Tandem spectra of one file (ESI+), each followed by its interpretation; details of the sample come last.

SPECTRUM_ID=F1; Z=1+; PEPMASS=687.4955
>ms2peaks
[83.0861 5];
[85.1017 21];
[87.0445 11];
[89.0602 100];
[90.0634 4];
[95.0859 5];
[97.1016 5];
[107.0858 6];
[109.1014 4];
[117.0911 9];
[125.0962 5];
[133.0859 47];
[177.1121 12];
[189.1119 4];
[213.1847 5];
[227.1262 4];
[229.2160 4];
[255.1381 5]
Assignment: Low-mass fragments fit 89.0602 C4H9O2+, 87.0445 C4H7O2+, 85.1017 C6H13+. Commonly read as 89.0602 (polyethylene glycol unit), though other structures fit. Formula candidates: C38H72O8P+ (score 0.71, explains 90%). Top candidate: [M+H]+ of C38H71O8P. Retention 5.2 min.

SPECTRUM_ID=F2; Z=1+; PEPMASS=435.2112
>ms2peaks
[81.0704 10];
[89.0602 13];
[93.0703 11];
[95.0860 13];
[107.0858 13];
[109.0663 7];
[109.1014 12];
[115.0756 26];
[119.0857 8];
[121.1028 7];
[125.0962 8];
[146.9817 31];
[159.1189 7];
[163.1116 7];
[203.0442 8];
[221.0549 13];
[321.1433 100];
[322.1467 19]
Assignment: Low-mass fragments fit 115.0756 C6H11O2+, 95.0860 C7H11+, 89.0602 C4H9O2+. Retention 5.2 min.

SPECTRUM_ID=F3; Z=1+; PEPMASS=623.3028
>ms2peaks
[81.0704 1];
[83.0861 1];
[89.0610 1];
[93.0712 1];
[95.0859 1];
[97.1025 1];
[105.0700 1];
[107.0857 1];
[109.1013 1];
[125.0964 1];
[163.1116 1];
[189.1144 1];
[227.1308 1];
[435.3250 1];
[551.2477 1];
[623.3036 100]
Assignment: Likely (AA-BD)3 cyclic, O=C1CCCCC(=O)OCCCCOC(=O)CCCCC(=O)OCCCCOC(=O)CCCCC(=O)OCCCCO1 (C30H48O12, [M+Na]+). This ion alone may not settle the call. Confidence 0.75. Retention 5.2 min.

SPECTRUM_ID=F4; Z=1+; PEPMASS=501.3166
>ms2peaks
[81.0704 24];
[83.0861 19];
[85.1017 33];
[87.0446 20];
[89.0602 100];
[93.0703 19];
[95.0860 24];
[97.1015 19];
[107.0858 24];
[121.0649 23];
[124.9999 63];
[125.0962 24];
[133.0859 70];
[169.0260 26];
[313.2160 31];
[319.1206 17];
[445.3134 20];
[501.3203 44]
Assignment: Low-mass fragments fit 89.0602 C4H9O2+, 85.1017 C6H13+, 81.0704 C6H9+. Commonly read as 89.0602 (polyethylene glycol unit), though other structures fit. Retention 5.3 min.

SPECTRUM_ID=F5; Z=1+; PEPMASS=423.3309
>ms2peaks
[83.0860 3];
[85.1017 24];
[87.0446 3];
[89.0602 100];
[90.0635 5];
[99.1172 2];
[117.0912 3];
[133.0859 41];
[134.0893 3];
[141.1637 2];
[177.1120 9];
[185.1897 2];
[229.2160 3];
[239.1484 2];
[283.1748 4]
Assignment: [M+H]+ of C22H46O7; a weak lead is CCCCCCCCCCOCCOCCOCCOCCOCCOCCO or something close to it. Confidence 0.63. Retention 5.3 min.
Candidates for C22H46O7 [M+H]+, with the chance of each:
  CCCCCCCCCCOCCOCCOCCOCCOCCOCCO 0.63
  CCCCCC(CCC)COCCOCCOCCOCCOCCOCCO 0.05
  other 0.32

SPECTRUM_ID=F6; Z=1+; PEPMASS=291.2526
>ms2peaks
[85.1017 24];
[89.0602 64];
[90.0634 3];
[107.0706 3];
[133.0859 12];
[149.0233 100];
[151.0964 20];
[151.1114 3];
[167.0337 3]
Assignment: Likely formula C16H34O4 ([M+H]+, ion C16H35O4+). Confidence 0.97. Retention 5.3 min.
Candidates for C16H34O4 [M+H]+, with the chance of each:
  2-[2-(2-decoxyethoxy)ethoxy]ethanol, CCCCCCCCCCOCCOCCOCCO 0.22
  2-[2-(2-decan-2-yloxyethoxy)ethoxy]ethanol, CCCCCCCCC(C)OCCOCCOCCO 0.03
  other 0.75

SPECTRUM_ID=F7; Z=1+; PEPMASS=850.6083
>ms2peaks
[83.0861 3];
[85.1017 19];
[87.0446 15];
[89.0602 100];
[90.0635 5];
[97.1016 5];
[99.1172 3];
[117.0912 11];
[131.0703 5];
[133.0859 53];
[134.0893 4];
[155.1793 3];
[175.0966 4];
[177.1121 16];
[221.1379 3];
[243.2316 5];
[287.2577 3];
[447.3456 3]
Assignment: [M+NH4]+ of C41H84O16; a weak lead is CCCCCCCCCCCOCCOCCOCCOCCOCCOCCOCCOCCOCCOCCOCCOCCOCCOCCOCCO or something close to it. Confidence 0.52. Retention 5.3 min.
Candidates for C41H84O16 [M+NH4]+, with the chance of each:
  CCCCCCCCCCCOCCOCCOCCOCCOCCOCCOCCOCCOCCOCCOCCOCCOCCOCCOCCO 0.40
  other 0.60

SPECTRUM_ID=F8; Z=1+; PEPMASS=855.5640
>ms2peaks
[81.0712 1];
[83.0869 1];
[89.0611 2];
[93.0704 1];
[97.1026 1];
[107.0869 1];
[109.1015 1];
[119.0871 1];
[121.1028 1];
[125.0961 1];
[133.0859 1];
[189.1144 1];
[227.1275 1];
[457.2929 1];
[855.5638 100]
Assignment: Ion formula probably C41H84NaO16+. This ion alone may not settle the call. Retention 5.3 min.

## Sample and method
Species: Homo sapiens
MS platform: Q Exactive
Preparation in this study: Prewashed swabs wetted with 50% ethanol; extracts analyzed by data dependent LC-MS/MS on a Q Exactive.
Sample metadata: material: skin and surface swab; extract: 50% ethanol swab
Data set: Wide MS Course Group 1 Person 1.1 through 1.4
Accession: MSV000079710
